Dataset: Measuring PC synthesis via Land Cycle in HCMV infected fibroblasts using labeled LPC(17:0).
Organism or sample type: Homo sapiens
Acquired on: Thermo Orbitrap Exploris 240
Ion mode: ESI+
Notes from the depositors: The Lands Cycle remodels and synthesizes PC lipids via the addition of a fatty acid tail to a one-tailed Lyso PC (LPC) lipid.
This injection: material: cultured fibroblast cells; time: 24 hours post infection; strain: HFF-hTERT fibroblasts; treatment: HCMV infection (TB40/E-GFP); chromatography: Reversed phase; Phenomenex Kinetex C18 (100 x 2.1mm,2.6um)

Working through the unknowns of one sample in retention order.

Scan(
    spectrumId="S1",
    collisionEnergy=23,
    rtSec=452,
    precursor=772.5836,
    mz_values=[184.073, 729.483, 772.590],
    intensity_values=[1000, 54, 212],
    annotation=["C5H15NO4P+", "", "C43H83NO8P+ precursor"]
)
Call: Likely formula C43H82NO8P ([M+H]+, ion C43H83NO8P+). Class: Glycerophospholipids.

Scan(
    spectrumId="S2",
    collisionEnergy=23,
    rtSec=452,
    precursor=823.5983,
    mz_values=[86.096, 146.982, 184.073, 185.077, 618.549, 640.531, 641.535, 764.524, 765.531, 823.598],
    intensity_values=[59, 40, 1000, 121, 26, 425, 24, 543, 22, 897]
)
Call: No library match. No confident formula. Neutral losses: C3H9N to 764.524.

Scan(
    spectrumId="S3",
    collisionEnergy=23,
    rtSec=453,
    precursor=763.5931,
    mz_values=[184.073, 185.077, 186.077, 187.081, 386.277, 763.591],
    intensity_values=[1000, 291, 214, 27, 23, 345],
    annotation=["C5H15NO4P+", "", "", "", "", "C41H84N2O8P+ precursor"]
)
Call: Ion formula probably C41H84N2O8P+.

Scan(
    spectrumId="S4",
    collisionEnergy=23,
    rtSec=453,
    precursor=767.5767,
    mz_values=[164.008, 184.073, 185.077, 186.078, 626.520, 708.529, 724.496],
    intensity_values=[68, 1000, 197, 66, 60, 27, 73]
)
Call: Ion formula C44H81NO7P+; adduct and structure open. Class: Glycerophospholipids. What was isolated is the M+1 isotope of that ion. The spectrum may be mixed.

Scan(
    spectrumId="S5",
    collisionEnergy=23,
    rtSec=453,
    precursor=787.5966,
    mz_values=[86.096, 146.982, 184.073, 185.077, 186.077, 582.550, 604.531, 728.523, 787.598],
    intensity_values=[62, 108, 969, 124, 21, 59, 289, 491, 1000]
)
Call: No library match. No confident formula. Neutral losses: C3H9N to 728.523.

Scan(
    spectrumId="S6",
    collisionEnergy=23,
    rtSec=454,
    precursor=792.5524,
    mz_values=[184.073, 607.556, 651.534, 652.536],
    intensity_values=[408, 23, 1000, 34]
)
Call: Ion formula probably C43H80NNaO8P+. Class: Glycerophospholipids.

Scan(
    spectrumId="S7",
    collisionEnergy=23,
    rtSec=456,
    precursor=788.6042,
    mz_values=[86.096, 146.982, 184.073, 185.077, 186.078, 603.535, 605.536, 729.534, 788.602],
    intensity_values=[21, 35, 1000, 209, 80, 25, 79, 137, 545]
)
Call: Ion formula probably C44H85NO8P+. Class: Glycerophospholipids. What was isolated is the M+2 isotope of that ion.

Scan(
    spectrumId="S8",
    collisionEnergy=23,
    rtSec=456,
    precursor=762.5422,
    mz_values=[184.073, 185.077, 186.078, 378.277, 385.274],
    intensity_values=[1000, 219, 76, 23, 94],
    annotation=["C5H15NO4P+", "", "", "", "C25H37O3+"]
)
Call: Ion formula probably C44H77NO7P+. Class: Glycerophospholipids. The spectrum may be mixed.

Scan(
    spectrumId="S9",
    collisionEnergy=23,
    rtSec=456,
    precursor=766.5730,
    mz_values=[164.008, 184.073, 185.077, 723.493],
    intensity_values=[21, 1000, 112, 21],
    annotation=["", "C5H15NO4P+", "", ""]
)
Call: Ion formula probably C44H81NO7P+. Class: Glycerophospholipids. The spectrum may be mixed.

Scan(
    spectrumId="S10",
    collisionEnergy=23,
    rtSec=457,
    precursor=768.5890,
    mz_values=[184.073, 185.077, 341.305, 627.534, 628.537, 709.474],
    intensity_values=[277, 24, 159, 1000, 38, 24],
    annotation=["C5H15NO4P+", "", "C21H41O3+", "C41H71O4+", "", ""]
)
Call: [M+H]+ of PC O-36:4, C44H82NO7P. A better scan would help confirm this. The spectrum may be mixed.

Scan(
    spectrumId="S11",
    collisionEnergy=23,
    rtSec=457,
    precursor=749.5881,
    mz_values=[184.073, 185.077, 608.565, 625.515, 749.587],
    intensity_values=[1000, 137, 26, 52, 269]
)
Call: Likely the lipid PC 33:0 (C41H82NO8P, [M+H]+). What was isolated is the M+1 isotope of that ion.

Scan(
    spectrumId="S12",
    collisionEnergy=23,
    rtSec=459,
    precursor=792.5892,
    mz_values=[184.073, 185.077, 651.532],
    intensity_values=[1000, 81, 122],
    annotation=["C5H15NO4P+", "", ""]
)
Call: Likely the lipid PC O-38:6 (C46H82NO7P, [M+H]+). The spectrum may be mixed.

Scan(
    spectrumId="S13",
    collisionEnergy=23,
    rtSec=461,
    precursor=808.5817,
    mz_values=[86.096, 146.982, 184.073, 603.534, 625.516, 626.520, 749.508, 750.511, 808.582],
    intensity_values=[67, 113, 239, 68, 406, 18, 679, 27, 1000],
    annotation=["C5H12N+", "C2H5NaO4P+", "", "", "", "", "C41H75NaO8P+ (loss of C3H9N)", "", "C44H84NNaO8P+ precursor"]
)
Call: Ion formula probably C44H84NNaO8P+. Class: Glycerophospholipids.

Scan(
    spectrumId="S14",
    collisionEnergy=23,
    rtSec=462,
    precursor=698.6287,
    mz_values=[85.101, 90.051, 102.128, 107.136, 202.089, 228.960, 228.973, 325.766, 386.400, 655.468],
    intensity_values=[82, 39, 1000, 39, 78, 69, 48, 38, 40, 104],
    annotation=["C6H13+", "", "C6H16N+", "", "", "", "", "", "", ""]
)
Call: Ion formula probably C42H84NO6+. A better scan would help confirm this.

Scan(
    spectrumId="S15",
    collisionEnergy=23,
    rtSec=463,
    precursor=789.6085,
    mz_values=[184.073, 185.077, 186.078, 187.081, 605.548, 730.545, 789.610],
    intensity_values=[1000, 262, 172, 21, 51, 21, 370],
    annotation=["C5H15NO4P+", "", "", "", "C39H73O4+", "", "C43H86N2O8P+ precursor"]
)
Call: Ion formula probably C43H86N2O8P+. This ion alone may not settle the call.

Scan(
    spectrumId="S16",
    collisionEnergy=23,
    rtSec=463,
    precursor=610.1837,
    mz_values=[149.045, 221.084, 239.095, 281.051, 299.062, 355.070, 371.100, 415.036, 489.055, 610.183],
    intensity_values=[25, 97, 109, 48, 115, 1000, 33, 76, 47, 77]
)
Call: Likely siloxane background ion.

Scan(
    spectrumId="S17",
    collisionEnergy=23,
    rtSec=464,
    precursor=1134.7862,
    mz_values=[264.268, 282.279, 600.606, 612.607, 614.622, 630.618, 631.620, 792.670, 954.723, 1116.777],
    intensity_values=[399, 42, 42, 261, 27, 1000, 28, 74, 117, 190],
    annotation=["C18H34N+", "C18H36NO+", "", "", "", "C42H80NO2+", "", "C48H90NO7+", "C54H100NO12+", "C60H110NO17+ (loss of H2O)"]
)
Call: Likely formula C60H111NO18 ([M+H]+, ion C60H112NO18+). Class: Sphingolipids.
Chance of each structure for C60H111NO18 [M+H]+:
0.30 CCCCCCCCC=CCCCCCCCCCCCCCC(=O)NC(COC1OC(CO)C(OC2OC(CO)C(OC3OC(CO)C(O)C(O)C3O)C(O)C2O)C(O)C1O)C(O)C=CCCCCCCCCCCCCC
0.12 iGb3Cer d18:1/24:1, CCCCCCCCC=CCCCCCCCCCCCCCC(=O)NC(COC1OC(CO)C(OC2OC(CO)C(O)C(OC3OC(CO)C(O)C(O)C3O)C2O)C(O)C1O)C(O)C=CCCCCCCCCCCCCC
0.58 something else

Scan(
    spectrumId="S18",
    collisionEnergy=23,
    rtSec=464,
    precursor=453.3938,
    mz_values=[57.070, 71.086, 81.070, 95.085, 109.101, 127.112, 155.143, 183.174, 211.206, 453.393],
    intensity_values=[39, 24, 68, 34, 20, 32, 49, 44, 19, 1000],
    annotation=["C4H9+", "C5H11+", "C6H9+", "C7H11+", "C8H13+", "C8H15O+", "C10H19O+", "C12H23O+", "C14H27O+", "C28H53O4+ precursor"]
)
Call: Ion formula probably C28H53O4+.

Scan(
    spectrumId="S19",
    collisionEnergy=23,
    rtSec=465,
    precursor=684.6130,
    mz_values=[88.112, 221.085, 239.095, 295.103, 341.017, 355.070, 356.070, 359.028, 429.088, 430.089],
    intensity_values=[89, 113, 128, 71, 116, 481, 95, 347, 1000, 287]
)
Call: Likely siloxane background ion.

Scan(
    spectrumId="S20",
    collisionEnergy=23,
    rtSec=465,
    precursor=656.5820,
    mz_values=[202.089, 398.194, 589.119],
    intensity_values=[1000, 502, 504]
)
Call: Ion formula probably C39H78NO6+. A better scan would help confirm this. Some main peaks are unassigned, so the spectrum may be mixed.

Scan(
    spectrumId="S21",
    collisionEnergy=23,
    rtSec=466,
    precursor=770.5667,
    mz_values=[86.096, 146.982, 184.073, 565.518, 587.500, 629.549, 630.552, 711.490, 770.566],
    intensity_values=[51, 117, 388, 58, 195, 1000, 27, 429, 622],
    annotation=["C5H12N+", "", "C5H15NO4P+", "C36H69O4+", "", "C41H73O4+", "", "", "C43H81NO8P+ precursor"]
)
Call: Ion formula probably C43H81NO8P+. Class: Glycerophospholipids.

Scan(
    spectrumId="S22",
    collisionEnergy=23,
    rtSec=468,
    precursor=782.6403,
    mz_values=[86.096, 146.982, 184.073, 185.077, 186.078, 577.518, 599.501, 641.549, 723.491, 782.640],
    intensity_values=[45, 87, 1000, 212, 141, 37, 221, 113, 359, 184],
    annotation=["C5H12N+", "", "C5H15NO4P+", "", "", "", "", "", "", "C46H89NO6P+ precursor"]
)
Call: Ion formula probably C46H89NO6P+. This ion alone may not settle the call. The spectrum may be mixed.

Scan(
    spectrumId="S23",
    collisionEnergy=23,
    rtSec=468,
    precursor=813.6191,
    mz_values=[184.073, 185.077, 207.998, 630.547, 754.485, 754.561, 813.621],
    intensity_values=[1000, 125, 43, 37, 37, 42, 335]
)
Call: [M+H]+ of PC 38:3, C46H86NO8P. What was isolated is the M+1 isotope of that ion.

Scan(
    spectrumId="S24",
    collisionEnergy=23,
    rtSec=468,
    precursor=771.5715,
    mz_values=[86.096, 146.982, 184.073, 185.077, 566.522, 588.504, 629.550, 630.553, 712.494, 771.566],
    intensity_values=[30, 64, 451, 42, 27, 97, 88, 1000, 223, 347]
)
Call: Ion formula C43H81NO8P+; adduct and structure open. What was isolated is the M+1 isotope of that ion.

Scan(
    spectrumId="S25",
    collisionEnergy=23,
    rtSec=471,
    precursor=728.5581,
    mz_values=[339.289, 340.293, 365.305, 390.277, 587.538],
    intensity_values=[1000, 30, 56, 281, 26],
    annotation=["C21H39O3+", "", "C23H41O3+", "C20H41NO4P+", ""]
)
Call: A weak lead: PE O-36:3, C41H78NO7P, [M+H]+.

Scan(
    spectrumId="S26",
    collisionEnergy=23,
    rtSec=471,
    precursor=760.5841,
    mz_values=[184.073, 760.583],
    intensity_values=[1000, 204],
    annotation=["C5H15NO4P+", "C42H83NO8P+ precursor"]
)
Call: Likely formula C42H82NO8P ([M+H]+, ion C42H83NO8P+). Class: Glycerophospholipids. A better scan would help confirm this.

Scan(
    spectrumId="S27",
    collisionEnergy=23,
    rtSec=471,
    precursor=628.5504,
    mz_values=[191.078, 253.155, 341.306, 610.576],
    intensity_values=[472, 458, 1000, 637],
    annotation=["", "", "C21H41O3+", ""]
)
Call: Ion formula probably C37H74NO6+.

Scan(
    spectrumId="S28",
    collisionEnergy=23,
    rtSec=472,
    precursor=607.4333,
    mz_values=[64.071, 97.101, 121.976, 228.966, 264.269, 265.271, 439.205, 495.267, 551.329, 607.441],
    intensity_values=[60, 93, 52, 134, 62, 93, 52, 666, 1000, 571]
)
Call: Ion formula probably C34H64KO6+. This ion alone may not settle the call.

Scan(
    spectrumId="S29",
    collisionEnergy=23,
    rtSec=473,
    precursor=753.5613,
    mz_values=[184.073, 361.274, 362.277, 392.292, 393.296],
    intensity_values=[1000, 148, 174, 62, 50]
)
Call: Ion formula C43H79NO7P+; adduct and structure open. Class: Glycerophospholipids. What was isolated is the M+1 isotope of that ion. The spectrum may be mixed.

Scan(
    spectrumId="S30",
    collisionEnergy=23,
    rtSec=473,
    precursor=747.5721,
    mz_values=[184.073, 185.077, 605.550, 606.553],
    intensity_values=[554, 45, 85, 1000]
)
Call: Ion formula C41H81NO8P+; adduct and structure open. What was isolated is the M+1 isotope of that ion.
